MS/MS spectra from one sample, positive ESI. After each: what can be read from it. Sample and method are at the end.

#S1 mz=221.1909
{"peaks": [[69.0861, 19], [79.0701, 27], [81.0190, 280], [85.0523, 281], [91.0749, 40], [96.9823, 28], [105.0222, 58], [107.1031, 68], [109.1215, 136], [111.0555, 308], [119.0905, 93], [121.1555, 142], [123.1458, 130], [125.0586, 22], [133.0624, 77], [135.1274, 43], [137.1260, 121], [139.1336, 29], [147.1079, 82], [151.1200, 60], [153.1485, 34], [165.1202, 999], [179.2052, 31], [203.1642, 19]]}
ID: Tentative composition C15H25O+. A better scan would help confirm this. Some main peaks are unassigned, so the spectrum may be mixed. RT 479 s.

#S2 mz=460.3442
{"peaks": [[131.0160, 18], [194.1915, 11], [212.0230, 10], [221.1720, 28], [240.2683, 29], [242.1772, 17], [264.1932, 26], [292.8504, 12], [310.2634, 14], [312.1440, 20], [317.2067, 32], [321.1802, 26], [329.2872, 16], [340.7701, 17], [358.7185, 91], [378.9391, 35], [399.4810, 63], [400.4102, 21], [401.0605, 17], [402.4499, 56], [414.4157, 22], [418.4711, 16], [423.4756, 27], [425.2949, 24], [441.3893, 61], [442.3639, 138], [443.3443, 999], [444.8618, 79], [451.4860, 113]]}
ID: Tentative composition C28H46NO4+. Some main peaks are unassigned, so the spectrum may be mixed. RT 483 s.

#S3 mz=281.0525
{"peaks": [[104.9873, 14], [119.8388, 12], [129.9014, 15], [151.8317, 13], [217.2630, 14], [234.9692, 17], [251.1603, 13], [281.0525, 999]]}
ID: Reads as inorganic or metal-containing ion. Estimated probability 0.65. RT 729 s.

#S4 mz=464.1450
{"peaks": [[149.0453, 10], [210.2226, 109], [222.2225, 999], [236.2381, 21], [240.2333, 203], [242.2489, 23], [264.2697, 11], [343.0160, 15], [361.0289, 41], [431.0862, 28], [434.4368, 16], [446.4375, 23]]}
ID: Tentative formulas, best first: C15H30NO13S+ 0.10. RT 999 s.

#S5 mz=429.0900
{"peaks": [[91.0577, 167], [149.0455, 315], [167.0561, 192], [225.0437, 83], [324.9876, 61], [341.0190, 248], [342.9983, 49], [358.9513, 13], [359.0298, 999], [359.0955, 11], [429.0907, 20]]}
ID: Reads as siloxane background ion. Estimated probability 0.95. RT 1318 s.

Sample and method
Sample origin: Homo sapiens
Acquired on: LTQ Orbitrap Velos
Study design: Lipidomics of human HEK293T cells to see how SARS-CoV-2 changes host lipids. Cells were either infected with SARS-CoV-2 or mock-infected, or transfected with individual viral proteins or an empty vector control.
Strain: HEK293T
Time: 48 h
Material: cells
Treatment: viral protein NSP12 plasmid
Data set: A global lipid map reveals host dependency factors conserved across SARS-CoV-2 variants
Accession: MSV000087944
